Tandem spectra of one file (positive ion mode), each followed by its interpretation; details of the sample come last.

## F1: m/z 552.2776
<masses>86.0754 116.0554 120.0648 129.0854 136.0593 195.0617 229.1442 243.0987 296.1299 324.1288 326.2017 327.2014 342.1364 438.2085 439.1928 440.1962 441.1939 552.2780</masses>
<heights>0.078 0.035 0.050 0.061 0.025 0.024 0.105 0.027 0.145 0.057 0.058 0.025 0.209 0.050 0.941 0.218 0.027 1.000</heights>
<label>"" "" "C4H10NO3+" "" "" "" "" "" "" "" "C11H28N5O6+" "" "C11H21N5NaO6+" "C21H29N5NaO4+ loss of C6H10O2" "C21H28N4NaO5+ loss of C6H11NO" "" "" "precursor"</label>
Call: Likely formula C27H39N5O6 ([M+Na]+, ion C27H39N5NaO6+). A better scan would help confirm this. Estimated probability 0.86. Retention 171 s.
Chance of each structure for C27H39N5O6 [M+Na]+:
CCC(C)C(NC(=O)C1CCCN1C(=O)C(Cc1ccccc1)NC(=O)C1CCCN1C(=O)CN)C(=O)O, p=0.09
CC(C)CC(NC(=O)C1CCCN1C(=O)C(Cc1ccccc1)NC(=O)C1CCCN1C(=O)CN)C(=O)O, p=0.04
none of these, p=0.87

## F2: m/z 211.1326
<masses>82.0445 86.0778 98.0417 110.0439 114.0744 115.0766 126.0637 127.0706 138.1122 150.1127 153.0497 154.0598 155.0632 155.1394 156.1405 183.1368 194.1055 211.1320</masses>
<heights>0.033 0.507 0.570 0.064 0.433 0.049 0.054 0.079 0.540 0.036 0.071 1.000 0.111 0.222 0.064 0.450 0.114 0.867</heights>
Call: Best ion formula, uncertain: C12H19O3+. This ion alone may not settle the call. Much of the strong signal is not assigned to this ion. Retention 161 s.

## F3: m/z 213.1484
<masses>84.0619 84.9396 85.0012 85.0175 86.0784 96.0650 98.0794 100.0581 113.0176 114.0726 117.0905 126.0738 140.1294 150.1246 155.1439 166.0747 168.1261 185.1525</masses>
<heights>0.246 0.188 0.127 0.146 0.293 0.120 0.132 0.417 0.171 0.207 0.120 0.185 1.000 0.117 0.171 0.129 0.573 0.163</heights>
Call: Best ion formula, uncertain: C12H21O3+. Much of the strong signal is not assigned to this ion. Retention 175 s.

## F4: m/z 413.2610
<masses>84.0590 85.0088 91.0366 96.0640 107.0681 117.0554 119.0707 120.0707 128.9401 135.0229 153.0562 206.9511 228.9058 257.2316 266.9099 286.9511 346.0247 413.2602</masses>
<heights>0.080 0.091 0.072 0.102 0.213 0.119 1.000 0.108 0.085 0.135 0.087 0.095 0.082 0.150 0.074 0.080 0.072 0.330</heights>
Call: Small ions: 119.0707 C5H11O3+, 117.0554 C5H9O3+. Retention 327 s.

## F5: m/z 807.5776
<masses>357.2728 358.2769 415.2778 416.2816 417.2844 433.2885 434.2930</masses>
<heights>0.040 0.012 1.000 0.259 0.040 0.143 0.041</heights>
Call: Best ion formula, uncertain: C48H80NaO8+. A better scan would help confirm this. Retention 344 s.

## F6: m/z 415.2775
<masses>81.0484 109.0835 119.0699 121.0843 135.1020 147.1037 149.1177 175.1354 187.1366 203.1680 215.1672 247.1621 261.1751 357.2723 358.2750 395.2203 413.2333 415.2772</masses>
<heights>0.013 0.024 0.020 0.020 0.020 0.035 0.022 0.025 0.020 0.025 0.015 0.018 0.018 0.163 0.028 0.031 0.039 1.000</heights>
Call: Small ions: 149.1177 C7H17O3+, 135.1020 C6H15O3+, 119.0699 C5H11O3+. Retention 346 s.

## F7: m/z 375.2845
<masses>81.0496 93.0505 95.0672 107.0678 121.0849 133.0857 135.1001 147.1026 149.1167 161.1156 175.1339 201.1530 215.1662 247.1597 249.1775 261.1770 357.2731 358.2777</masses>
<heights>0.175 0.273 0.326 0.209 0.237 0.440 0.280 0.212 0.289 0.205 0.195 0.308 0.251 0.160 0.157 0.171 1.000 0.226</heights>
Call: Losses from the precursor: H2O to 357.2731. Small ions: 149.1167 C7H17O3+. Retention 342 s.

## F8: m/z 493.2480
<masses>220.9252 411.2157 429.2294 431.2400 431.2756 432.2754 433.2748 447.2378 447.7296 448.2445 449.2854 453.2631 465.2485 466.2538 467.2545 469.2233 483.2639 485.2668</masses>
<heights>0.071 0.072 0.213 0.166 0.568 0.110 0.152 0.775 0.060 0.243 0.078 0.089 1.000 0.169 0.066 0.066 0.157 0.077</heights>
<label>"" "" "C26H29N4O2+ loss of CH2O2 + H2O" "" "" "" "" "C26H31N4O3+ loss of CH2O2" "" "C26H32N4O3+•" "" "" "C26H33N4O4+ loss of CO" "" "" "" "" ""</label>
Call: Best ion formula, uncertain: C27H33N4O5+. A better scan would help confirm this. Estimated probability 0.67. Retention 286 s.

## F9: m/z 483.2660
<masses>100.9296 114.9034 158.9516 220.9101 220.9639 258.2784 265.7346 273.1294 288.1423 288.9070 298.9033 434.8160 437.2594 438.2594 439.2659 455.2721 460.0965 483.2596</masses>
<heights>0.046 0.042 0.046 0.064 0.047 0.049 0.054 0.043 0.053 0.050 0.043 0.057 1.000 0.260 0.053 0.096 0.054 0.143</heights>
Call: Formula candidates: C28H39N2O3S+ (score 0.13, explains 49%). Losses from the precursor: CH2O2 to 437.2594. Retention 341 s.

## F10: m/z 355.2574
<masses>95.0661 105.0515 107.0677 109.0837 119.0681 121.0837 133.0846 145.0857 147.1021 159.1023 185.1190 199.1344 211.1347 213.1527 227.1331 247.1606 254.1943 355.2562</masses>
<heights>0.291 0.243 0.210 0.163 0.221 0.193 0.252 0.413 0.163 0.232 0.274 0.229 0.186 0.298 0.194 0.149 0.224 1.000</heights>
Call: Small ions: 159.1023 C8H15O3+, 147.1021 C7H15O3+. Retention 277 s.

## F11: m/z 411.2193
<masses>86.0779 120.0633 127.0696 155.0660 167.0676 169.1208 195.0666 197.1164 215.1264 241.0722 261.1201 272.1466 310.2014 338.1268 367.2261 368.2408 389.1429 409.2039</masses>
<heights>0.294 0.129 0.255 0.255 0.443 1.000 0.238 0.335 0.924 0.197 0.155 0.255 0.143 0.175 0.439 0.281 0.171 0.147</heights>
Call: Best ion formula, uncertain: C23H28FN4O2+. A better scan would help confirm this. Retention 178 s.

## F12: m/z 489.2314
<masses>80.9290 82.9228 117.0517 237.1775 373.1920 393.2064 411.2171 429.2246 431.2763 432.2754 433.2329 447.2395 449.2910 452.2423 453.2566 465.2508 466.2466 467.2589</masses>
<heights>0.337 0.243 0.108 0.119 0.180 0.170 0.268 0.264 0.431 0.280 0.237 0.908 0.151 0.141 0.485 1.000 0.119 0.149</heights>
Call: Losses from the precursor: HCl to 453.2566. Retention 287 s.

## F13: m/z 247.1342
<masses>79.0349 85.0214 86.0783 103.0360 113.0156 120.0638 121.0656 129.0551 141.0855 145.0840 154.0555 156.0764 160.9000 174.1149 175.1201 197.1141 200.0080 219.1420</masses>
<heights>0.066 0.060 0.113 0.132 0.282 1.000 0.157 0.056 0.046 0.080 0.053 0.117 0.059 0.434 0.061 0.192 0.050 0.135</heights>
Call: Small ions: 129.0551 C6H9O3+. Retention 182 s.

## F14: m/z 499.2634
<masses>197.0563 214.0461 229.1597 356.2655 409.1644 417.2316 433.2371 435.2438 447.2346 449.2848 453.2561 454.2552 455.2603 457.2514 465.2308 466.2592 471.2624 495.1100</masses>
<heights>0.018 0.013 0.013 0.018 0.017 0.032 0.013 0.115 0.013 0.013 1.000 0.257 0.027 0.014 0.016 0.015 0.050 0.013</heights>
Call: Best ion formula, uncertain: C27H40NaO7+. A better scan would help confirm this. Retention 286 s.

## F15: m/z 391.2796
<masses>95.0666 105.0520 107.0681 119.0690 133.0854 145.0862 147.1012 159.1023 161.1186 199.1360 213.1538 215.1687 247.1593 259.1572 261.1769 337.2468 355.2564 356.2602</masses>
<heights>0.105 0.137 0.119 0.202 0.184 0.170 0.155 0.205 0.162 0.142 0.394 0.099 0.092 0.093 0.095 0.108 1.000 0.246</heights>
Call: Losses from the precursor: 3 H2O to 337.2468. Small ions: 159.1023 C8H15O3+, 145.0862 C7H13O3+. Retention 281 s.

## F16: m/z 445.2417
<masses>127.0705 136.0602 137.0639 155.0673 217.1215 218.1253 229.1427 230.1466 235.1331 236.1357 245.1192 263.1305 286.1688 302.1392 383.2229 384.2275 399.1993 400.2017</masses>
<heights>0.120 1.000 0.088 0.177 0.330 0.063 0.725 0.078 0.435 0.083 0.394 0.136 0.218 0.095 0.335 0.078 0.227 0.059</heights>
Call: Losses from the precursor: C2H6O to 399.1993. Retention 186 s.

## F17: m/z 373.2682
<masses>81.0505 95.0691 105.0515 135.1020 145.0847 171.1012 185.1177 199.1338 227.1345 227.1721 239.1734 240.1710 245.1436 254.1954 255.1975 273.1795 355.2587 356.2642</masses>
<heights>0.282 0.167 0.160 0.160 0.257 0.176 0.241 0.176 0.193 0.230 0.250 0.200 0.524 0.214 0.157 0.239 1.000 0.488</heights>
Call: Losses from the precursor: H2O to 355.2587. Small ions: 135.1020 C6H15O3+. Retention 276 s.

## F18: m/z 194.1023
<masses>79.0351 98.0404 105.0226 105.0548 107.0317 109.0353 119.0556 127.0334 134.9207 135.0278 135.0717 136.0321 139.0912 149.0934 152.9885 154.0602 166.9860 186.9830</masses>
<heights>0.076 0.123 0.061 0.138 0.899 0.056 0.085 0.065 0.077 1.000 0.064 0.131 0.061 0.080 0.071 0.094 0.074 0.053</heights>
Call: Losses from the precursor: C3H9N to 135.0278. Small ions: 105.0548 C4H9O3+. Retention 324 s.

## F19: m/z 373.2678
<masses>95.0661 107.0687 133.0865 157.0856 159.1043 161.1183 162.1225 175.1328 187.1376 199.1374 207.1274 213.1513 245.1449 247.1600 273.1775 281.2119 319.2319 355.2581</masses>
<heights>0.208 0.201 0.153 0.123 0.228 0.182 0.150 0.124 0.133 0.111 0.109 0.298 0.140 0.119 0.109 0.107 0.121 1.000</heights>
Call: Best ion formula, uncertain: C19H37N2O5+. A better scan would help confirm this. Retention 329 s.

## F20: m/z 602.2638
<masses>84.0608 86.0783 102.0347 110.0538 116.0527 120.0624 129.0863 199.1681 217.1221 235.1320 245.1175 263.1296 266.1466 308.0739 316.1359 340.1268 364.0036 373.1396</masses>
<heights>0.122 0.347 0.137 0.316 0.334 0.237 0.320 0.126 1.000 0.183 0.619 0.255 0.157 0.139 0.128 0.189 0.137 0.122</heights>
<label>"" "" "C7H4N+" "" "C5H10NS+" "" "" "" "C14H17O2+" "C14H19O3+" "C15H17O3+" "" "C8H20N5O5+" "C18H14NO2S+" "C18H22NO2S+" "" "" "C19H21N2O6+"</label>
Call: Likely formula C29H39N5O7S ([M+H]+, ion C29H40N5O7S+). A better scan would help confirm this. Estimated probability 0.90. Retention 190 s.
Chance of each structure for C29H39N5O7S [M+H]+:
CSCCC(NC(=O)C1CCC(=O)N1)C(=O)N1CCCC1C(=O)NC(Cc1ccccc1)C(=O)N1CCCC1C(=O)O (in silico), p=0.18
none of these, p=0.82

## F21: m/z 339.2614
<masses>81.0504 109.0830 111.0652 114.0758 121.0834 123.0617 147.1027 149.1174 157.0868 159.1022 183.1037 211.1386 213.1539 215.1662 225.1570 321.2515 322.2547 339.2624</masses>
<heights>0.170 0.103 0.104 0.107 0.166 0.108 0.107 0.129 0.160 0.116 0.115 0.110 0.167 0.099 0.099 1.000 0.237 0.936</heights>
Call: Losses from the precursor: H2O to 321.2515. Small ions: 159.1022 C8H15O3+, 149.1174 C7H17O3+. Retention 346 s.

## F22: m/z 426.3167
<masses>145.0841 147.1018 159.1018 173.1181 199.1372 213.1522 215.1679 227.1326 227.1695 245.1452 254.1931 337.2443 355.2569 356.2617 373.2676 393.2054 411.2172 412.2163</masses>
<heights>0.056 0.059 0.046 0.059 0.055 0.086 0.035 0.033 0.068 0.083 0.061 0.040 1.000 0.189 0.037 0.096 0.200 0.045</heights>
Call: Small ions: 173.1181 C9H17O3+, 147.1018 C7H15O3+. Retention 284 s.

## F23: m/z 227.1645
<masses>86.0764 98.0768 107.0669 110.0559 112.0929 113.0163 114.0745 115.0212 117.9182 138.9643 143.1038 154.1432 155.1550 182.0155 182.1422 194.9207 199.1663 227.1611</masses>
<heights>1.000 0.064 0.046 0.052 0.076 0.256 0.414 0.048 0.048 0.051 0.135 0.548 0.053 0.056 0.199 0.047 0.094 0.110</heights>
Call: Losses from the precursor: CH3NO to 182.1422. Small ions: 155.1550 C9H19N2+. Retention 192 s.

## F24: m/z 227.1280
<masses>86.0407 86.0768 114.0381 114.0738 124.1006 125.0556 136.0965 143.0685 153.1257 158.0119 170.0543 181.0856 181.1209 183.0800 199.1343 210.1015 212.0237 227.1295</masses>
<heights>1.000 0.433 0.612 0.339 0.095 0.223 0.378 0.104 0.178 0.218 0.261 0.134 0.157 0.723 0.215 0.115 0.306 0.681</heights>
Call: Losses from the precursor: NH3 to 210.1015, C2H6O to 181.0856. Retention 151 s.

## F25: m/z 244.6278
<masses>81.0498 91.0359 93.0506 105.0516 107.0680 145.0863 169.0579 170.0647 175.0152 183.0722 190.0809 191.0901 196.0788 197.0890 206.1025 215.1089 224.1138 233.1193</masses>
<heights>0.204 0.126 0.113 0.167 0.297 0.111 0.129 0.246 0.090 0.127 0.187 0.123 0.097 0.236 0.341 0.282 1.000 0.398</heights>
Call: Not annotated. Retention 285 s.

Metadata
Acquired on: maXis
Preparation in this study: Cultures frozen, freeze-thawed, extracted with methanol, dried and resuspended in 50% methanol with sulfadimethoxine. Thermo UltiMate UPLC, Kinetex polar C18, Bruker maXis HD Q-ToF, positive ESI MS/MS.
Sample metadata: extract: methanol; medium: reinforced clostridial medium with bile salts; strain: Lactobacillus jensenii EX849587VC06; method: polar C18 reverse phase, positive ESI, maXis Q-ToF; run type: medium control; time: 72 h anaerobic incubation
Project: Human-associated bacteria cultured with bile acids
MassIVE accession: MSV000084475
